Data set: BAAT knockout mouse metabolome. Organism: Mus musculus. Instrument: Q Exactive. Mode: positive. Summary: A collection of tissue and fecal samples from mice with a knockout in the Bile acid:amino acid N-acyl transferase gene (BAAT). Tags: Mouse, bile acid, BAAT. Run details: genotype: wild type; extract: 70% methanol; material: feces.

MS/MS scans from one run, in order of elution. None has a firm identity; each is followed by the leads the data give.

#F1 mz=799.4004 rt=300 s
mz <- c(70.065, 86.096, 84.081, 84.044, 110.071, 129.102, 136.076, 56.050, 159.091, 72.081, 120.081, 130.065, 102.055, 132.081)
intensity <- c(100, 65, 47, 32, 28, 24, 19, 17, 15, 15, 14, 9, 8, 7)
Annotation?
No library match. Formula: undetermined. Fragments with one fitting formula: 159.091 C10H11N2+, 136.076 C8H10NO+, 132.081 C9H10N+, 130.065 C9H8N+, 129.102 C6H13N2O+, 120.081 C8H10N+, 110.071 C5H8N3+, 102.055 C4H8NO2+, 86.096 C5H12N+, 84.081 C5H10N+, 84.044 C4H6NO+, 72.081 C4H10N+, 70.065 C4H8N+, 56.050 C3H6N+.

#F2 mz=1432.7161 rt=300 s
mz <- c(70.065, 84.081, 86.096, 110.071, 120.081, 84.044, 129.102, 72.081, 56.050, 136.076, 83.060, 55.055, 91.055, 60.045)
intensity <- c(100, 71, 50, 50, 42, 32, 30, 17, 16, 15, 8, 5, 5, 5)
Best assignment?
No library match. Formula: undetermined. Fragments with one fitting formula: 136.076 C8H10NO+, 129.102 C6H13N2O+, 120.081 C8H10N+, 110.071 C5H8N3+, 86.096 C5H12N+, 84.081 C5H10N+, 84.044 C4H6NO+, 83.060 C4H7N2+, 72.081 C4H10N+, 70.065 C4H8N+, 56.050 C3H6N+, 55.055 C4H7+.

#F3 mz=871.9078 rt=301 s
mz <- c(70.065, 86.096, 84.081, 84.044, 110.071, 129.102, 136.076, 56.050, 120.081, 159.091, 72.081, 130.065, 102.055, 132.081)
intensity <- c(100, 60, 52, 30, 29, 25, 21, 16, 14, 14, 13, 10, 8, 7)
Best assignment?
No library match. Formula: undetermined. Fragments with one fitting formula: 159.091 C10H11N2+, 136.076 C8H10NO+, 132.081 C9H10N+, 130.065 C9H8N+, 129.102 C6H13N2O+, 120.081 C8H10N+, 110.071 C5H8N3+, 102.055 C4H8NO2+, 86.096 C5H12N+, 84.081 C5H10N+, 84.044 C4H6NO+, 72.081 C4H10N+, 70.065 C4H8N+, 56.050 C3H6N+.

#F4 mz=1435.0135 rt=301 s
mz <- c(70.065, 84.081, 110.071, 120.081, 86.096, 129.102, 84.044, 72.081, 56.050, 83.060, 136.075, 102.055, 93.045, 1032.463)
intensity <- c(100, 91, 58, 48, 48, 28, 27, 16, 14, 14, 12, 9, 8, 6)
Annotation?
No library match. Formula: undetermined. Fragments with one fitting formula: 136.075 C8H10NO+, 129.102 C6H13N2O+, 120.081 C8H10N+, 110.071 C5H8N3+, 102.055 C4H8NO2+, 93.045 C5H5N2+, 86.096 C5H12N+, 84.081 C5H10N+, 84.044 C4H6NO+, 83.060 C4H7N2+, 72.081 C4H10N+, 70.065 C4H8N+, 56.050 C3H6N+.

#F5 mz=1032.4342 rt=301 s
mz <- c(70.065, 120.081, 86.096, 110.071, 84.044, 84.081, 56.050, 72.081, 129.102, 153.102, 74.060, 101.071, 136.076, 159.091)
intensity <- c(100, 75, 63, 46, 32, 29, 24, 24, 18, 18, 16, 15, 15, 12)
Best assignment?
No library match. Formula: undetermined. Fragments with one fitting formula: 159.091 C10H11N2+, 153.102 C8H13N2O+, 136.076 C8H10NO+, 129.102 C6H13N2O+, 120.081 C8H10N+, 110.071 C5H8N3+, 101.071 C4H9N2O+, 86.096 C5H12N+, 84.081 C5H10N+, 84.044 C4H6NO+, 74.060 C3H8NO+, 72.081 C4H10N+, 70.065 C4H8N+, 56.050 C3H6N+.

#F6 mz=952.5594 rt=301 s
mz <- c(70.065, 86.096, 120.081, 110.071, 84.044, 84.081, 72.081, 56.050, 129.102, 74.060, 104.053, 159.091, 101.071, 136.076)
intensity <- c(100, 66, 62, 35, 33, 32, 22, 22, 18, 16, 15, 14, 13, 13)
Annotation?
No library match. Formula: undetermined. Fragments with one fitting formula: 159.091 C10H11N2+, 136.076 C8H10NO+, 129.102 C6H13N2O+, 120.081 C8H10N+, 110.071 C5H8N3+, 101.071 C4H9N2O+, 86.096 C5H12N+, 84.081 C5H10N+, 84.044 C4H6NO+, 74.060 C3H8NO+, 72.081 C4H10N+, 70.065 C4H8N+, 56.050 C3H6N+.

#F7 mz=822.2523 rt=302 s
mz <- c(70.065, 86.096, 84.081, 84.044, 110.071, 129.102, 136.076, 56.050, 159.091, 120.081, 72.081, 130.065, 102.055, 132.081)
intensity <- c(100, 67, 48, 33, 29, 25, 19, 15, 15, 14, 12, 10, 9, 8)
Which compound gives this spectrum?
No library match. Formula: undetermined. Fragments with one fitting formula: 159.091 C10H11N2+, 136.076 C8H10NO+, 132.081 C9H10N+, 130.065 C9H8N+, 129.102 C6H13N2O+, 120.081 C8H10N+, 110.071 C5H8N3+, 102.055 C4H8NO2+, 86.096 C5H12N+, 84.081 C5H10N+, 84.044 C4H6NO+, 72.081 C4H10N+, 70.065 C4H8N+, 56.050 C3H6N+.

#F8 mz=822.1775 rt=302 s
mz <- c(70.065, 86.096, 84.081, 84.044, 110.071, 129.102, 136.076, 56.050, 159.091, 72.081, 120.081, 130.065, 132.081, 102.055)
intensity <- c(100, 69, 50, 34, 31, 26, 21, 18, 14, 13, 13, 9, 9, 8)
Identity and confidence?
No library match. Formula: undetermined. Fragments with one fitting formula: 159.091 C10H11N2+, 136.076 C8H10NO+, 132.081 C9H10N+, 130.065 C9H8N+, 129.102 C6H13N2O+, 120.081 C8H10N+, 110.071 C5H8N3+, 102.055 C4H8NO2+, 86.096 C5H12N+, 84.081 C5H10N+, 84.044 C4H6NO+, 72.081 C4H10N+, 70.065 C4H8N+, 56.050 C3H6N+.

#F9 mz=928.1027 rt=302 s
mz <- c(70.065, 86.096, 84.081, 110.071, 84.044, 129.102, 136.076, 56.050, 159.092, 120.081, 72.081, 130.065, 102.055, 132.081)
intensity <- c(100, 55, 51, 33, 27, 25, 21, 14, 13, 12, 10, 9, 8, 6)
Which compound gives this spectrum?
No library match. Formula: undetermined. Fragments with one fitting formula: 159.092 C10H11N2+, 136.076 C8H10NO+, 132.081 C9H10N+, 130.065 C9H8N+, 129.102 C6H13N2O+, 120.081 C8H10N+, 110.071 C5H8N3+, 102.055 C4H8NO2+, 86.096 C5H12N+, 84.081 C5H10N+, 84.044 C4H6NO+, 72.081 C4H10N+, 70.065 C4H8N+, 56.050 C3H6N+.

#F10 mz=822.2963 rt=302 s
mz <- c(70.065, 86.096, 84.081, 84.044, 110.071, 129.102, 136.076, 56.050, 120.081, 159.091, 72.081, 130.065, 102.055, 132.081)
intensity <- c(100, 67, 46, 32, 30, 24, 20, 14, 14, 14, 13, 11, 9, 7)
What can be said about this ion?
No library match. Formula: undetermined. Fragments with one fitting formula: 159.091 C10H11N2+, 136.076 C8H10NO+, 132.081 C9H10N+, 130.065 C9H8N+, 129.102 C6H13N2O+, 120.081 C8H10N+, 110.071 C5H8N3+, 102.055 C4H8NO2+, 86.096 C5H12N+, 84.081 C5H10N+, 84.044 C4H6NO+, 72.081 C4H10N+, 70.065 C4H8N+, 56.050 C3H6N+.

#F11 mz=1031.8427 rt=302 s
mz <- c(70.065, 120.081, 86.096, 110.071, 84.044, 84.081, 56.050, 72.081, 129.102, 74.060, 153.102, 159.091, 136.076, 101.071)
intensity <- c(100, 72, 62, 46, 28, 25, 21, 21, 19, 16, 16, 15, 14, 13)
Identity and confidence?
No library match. Formula: undetermined. Fragments with one fitting formula: 153.102 C8H13N2O+, 136.076 C8H10NO+, 129.102 C6H13N2O+, 120.081 C8H10N+, 110.071 C5H8N3+, 101.071 C4H9N2O+, 86.096 C5H12N+, 84.081 C5H10N+, 84.044 C4H6NO+, 74.060 C3H8NO+, 72.081 C4H10N+, 70.065 C4H8N+, 56.050 C3H6N+.

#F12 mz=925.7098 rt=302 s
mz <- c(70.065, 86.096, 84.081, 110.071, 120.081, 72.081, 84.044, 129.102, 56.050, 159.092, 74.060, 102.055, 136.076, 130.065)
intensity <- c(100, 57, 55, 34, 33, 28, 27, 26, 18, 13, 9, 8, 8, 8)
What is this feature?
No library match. Formula: undetermined. Fragments with one fitting formula: 159.092 C10H11N2+, 130.065 C9H8N+, 129.102 C6H13N2O+, 120.081 C8H10N+, 110.071 C5H8N3+, 102.055 C4H8NO2+, 86.096 C5H12N+, 84.081 C5H10N+, 84.044 C4H6NO+, 74.060 C3H8NO+, 72.081 C4H10N+, 70.065 C4H8N+, 56.050 C3H6N+.

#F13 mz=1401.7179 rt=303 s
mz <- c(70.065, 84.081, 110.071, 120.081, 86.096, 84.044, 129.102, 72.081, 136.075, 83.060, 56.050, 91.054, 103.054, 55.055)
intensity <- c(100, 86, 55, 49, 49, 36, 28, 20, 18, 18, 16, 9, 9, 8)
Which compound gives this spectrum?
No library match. Formula: undetermined. Fragments with one fitting formula: 136.075 C8H10NO+, 129.102 C6H13N2O+, 120.081 C8H10N+, 110.071 C5H8N3+, 103.054 C8H7+, 91.054 C7H7+, 86.096 C5H12N+, 84.081 C5H10N+, 84.044 C4H6NO+, 83.060 C4H7N2+, 72.081 C4H10N+, 70.065 C4H8N+, 56.050 C3H6N+, 55.055 C4H7+.

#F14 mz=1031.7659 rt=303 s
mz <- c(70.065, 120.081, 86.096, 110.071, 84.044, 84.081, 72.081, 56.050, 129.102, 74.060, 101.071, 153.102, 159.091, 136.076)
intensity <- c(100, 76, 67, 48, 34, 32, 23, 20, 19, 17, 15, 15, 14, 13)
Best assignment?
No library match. Formula: undetermined. Fragments with one fitting formula: 159.091 C10H11N2+, 153.102 C8H13N2O+, 136.076 C8H10NO+, 129.102 C6H13N2O+, 120.081 C8H10N+, 110.071 C5H8N3+, 101.071 C4H9N2O+, 86.096 C5H12N+, 84.081 C5H10N+, 84.044 C4H6NO+, 74.060 C3H8NO+, 72.081 C4H10N+, 70.065 C4H8N+, 56.050 C3H6N+.

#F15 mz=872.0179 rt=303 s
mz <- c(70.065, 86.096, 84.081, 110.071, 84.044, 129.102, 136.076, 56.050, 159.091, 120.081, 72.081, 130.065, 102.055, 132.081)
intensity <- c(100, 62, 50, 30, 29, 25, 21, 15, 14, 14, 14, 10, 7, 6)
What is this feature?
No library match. Formula: undetermined. Fragments with one fitting formula: 159.091 C10H11N2+, 136.076 C8H10NO+, 132.081 C9H10N+, 130.065 C9H8N+, 129.102 C6H13N2O+, 120.081 C8H10N+, 110.071 C5H8N3+, 102.055 C4H8NO2+, 86.096 C5H12N+, 84.081 C5H10N+, 84.044 C4H6NO+, 72.081 C4H10N+, 70.065 C4H8N+, 56.050 C3H6N+.

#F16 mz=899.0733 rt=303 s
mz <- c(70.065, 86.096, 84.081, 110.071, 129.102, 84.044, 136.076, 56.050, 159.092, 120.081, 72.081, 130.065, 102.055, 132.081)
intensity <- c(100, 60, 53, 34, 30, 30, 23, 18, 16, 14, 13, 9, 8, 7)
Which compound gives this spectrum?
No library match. Formula: undetermined. Fragments with one fitting formula: 159.092 C10H11N2+, 136.076 C8H10NO+, 132.081 C9H10N+, 130.065 C9H8N+, 129.102 C6H13N2O+, 120.081 C8H10N+, 110.071 C5H8N3+, 102.055 C4H8NO2+, 86.096 C5H12N+, 84.081 C5H10N+, 84.044 C4H6NO+, 72.081 C4H10N+, 70.065 C4H8N+, 56.050 C3H6N+.

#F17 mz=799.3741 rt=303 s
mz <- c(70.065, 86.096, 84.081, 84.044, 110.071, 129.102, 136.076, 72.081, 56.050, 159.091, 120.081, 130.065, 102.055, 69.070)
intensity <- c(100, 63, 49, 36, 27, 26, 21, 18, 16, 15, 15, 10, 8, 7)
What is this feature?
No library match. Formula: undetermined. Fragments with one fitting formula: 159.091 C10H11N2+, 136.076 C8H10NO+, 130.065 C9H8N+, 129.102 C6H13N2O+, 120.081 C8H10N+, 110.071 C5H8N3+, 102.055 C4H8NO2+, 86.096 C5H12N+, 84.081 C5H10N+, 84.044 C4H6NO+, 72.081 C4H10N+, 70.065 C4H8N+, 69.070 C5H9+, 56.050 C3H6N+.

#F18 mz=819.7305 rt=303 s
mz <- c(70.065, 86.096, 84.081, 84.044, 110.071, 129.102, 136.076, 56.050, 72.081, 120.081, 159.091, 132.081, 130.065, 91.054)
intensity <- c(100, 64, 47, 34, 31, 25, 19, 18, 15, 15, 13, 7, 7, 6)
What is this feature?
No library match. Formula: undetermined. Fragments with one fitting formula: 159.091 C10H11N2+, 136.076 C8H10NO+, 132.081 C9H10N+, 130.065 C9H8N+, 129.102 C6H13N2O+, 120.081 C8H10N+, 110.071 C5H8N3+, 91.054 C7H7+, 86.096 C5H12N+, 84.081 C5H10N+, 84.044 C4H6NO+, 72.081 C4H10N+, 70.065 C4H8N+, 56.050 C3H6N+.

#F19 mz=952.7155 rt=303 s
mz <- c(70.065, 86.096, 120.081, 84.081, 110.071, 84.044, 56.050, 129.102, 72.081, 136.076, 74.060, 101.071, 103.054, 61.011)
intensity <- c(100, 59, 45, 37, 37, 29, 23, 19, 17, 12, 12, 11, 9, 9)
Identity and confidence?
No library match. Formula: undetermined. Fragments with one fitting formula: 136.076 C8H10NO+, 129.102 C6H13N2O+, 120.081 C8H10N+, 110.071 C5H8N3+, 103.054 C8H7+, 101.071 C4H9N2O+, 86.096 C5H12N+, 84.081 C5H10N+, 84.044 C4H6NO+, 74.060 C3H8NO+, 72.081 C4H10N+, 70.065 C4H8N+, 56.050 C3H6N+.

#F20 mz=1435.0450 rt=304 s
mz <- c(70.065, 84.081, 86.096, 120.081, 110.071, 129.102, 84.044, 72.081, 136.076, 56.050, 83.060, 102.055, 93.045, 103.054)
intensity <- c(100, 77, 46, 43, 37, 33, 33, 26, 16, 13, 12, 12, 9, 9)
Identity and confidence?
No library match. Formula: undetermined. Fragments with one fitting formula: 136.076 C8H10NO+, 129.102 C6H13N2O+, 120.081 C8H10N+, 110.071 C5H8N3+, 103.054 C8H7+, 102.055 C4H8NO2+, 93.045 C5H5N2+, 86.096 C5H12N+, 84.081 C5H10N+, 84.044 C4H6NO+, 83.060 C4H7N2+, 72.081 C4H10N+, 70.065 C4H8N+, 56.050 C3H6N+.

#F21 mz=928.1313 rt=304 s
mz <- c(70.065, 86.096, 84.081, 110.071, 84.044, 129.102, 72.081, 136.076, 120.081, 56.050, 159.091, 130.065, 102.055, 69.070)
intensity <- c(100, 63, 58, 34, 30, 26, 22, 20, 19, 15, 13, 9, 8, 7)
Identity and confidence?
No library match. Formula: undetermined. Fragments with one fitting formula: 159.091 C10H11N2+, 136.076 C8H10NO+, 130.065 C9H8N+, 129.102 C6H13N2O+, 120.081 C8H10N+, 110.071 C5H8N3+, 102.055 C4H8NO2+, 86.096 C5H12N+, 84.081 C5H10N+, 84.044 C4H6NO+, 72.081 C4H10N+, 70.065 C4H8N+, 69.070 C5H9+, 56.050 C3H6N+.

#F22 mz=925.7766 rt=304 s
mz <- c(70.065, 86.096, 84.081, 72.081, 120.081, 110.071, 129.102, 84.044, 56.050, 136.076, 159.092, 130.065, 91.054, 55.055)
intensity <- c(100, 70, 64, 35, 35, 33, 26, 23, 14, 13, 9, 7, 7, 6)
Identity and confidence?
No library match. Formula: undetermined. Fragments with one fitting formula: 136.076 C8H10NO+, 130.065 C9H8N+, 129.102 C6H13N2O+, 120.081 C8H10N+, 110.071 C5H8N3+, 91.054 C7H7+, 86.096 C5H12N+, 84.081 C5H10N+, 84.044 C4H6NO+, 72.081 C4H10N+, 70.065 C4H8N+, 56.050 C3H6N+, 55.055 C4H7+.

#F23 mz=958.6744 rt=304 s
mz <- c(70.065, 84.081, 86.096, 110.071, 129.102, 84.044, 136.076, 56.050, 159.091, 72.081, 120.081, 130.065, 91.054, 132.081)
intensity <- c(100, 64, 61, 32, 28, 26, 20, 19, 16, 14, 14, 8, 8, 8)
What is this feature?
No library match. Formula: undetermined. Fragments with one fitting formula: 159.091 C10H11N2+, 136.076 C8H10NO+, 132.081 C9H10N+, 130.065 C9H8N+, 129.102 C6H13N2O+, 120.081 C8H10N+, 110.071 C5H8N3+, 91.054 C7H7+, 86.096 C5H12N+, 84.081 C5H10N+, 84.044 C4H6NO+, 72.081 C4H10N+, 70.065 C4H8N+, 56.050 C3H6N+.

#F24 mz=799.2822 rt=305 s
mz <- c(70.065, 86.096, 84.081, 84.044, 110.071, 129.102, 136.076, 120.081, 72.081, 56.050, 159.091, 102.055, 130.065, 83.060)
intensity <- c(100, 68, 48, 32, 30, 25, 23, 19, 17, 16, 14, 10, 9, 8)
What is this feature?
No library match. Formula: undetermined. Fragments with one fitting formula: 159.091 C10H11N2+, 136.076 C8H10NO+, 130.065 C9H8N+, 129.102 C6H13N2O+, 120.081 C8H10N+, 110.071 C5H8N3+, 102.055 C4H8NO2+, 86.096 C5H12N+, 84.081 C5H10N+, 84.044 C4H6NO+, 83.060 C4H7N2+, 72.081 C4H10N+, 70.065 C4H8N+, 56.050 C3H6N+.

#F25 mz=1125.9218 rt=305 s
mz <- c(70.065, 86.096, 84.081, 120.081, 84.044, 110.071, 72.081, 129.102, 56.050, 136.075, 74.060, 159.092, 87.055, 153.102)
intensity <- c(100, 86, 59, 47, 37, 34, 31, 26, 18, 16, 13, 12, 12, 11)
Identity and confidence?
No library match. Formula: undetermined. Fragments with one fitting formula: 159.092 C10H11N2+, 153.102 C8H13N2O+, 136.075 C8H10NO+, 129.102 C6H13N2O+, 120.081 C8H10N+, 110.071 C5H8N3+, 87.055 C3H7N2O+, 86.096 C5H12N+, 84.081 C5H10N+, 84.044 C4H6NO+, 74.060 C3H8NO+, 72.081 C4H10N+, 70.065 C4H8N+, 56.050 C3H6N+.

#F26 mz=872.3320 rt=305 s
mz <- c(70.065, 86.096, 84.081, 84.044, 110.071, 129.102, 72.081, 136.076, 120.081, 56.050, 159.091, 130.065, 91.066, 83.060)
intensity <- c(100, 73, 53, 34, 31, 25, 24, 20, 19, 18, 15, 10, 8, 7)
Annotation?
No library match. Formula: undetermined. Fragments with one fitting formula: 159.091 C10H11N2+, 136.076 C8H10NO+, 130.065 C9H8N+, 129.102 C6H13N2O+, 120.081 C8H10N+, 110.071 C5H8N3+, 86.096 C5H12N+, 84.081 C5H10N+, 84.044 C4H6NO+, 83.060 C4H7N2+, 72.081 C4H10N+, 70.065 C4H8N+, 56.050 C3H6N+.

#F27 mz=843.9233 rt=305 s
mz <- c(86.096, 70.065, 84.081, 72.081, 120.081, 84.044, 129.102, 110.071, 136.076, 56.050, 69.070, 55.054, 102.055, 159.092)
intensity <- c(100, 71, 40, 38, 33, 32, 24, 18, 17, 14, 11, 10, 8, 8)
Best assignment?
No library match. Formula: undetermined. Fragments with one fitting formula: 159.092 C10H11N2+, 136.076 C8H10NO+, 129.102 C6H13N2O+, 120.081 C8H10N+, 110.071 C5H8N3+, 102.055 C4H8NO2+, 86.096 C5H12N+, 84.081 C5H10N+, 84.044 C4H6NO+, 72.081 C4H10N+, 70.065 C4H8N+, 69.070 C5H9+, 56.050 C3H6N+, 55.054 C4H7+.

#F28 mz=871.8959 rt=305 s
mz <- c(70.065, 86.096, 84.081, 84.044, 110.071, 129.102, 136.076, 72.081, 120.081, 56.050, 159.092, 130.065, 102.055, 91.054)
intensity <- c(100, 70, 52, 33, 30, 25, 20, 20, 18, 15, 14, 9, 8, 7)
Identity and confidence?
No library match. Formula: undetermined. Fragments with one fitting formula: 159.092 C10H11N2+, 136.076 C8H10NO+, 130.065 C9H8N+, 129.102 C6H13N2O+, 120.081 C8H10N+, 110.071 C5H8N3+, 102.055 C4H8NO2+, 91.054 C7H7+, 86.096 C5H12N+, 84.081 C5H10N+, 84.044 C4H6NO+, 72.081 C4H10N+, 70.065 C4H8N+, 56.050 C3H6N+.

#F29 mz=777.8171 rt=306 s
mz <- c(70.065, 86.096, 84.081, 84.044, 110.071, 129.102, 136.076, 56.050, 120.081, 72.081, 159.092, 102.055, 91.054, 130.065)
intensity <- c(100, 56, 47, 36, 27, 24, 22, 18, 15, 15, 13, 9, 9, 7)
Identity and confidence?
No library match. Formula: undetermined. Fragments with one fitting formula: 159.092 C10H11N2+, 136.076 C8H10NO+, 130.065 C9H8N+, 129.102 C6H13N2O+, 120.081 C8H10N+, 110.071 C5H8N3+, 102.055 C4H8NO2+, 91.054 C7H7+, 86.096 C5H12N+, 84.081 C5H10N+, 84.044 C4H6NO+, 72.081 C4H10N+, 70.065 C4H8N+, 56.050 C3H6N+.
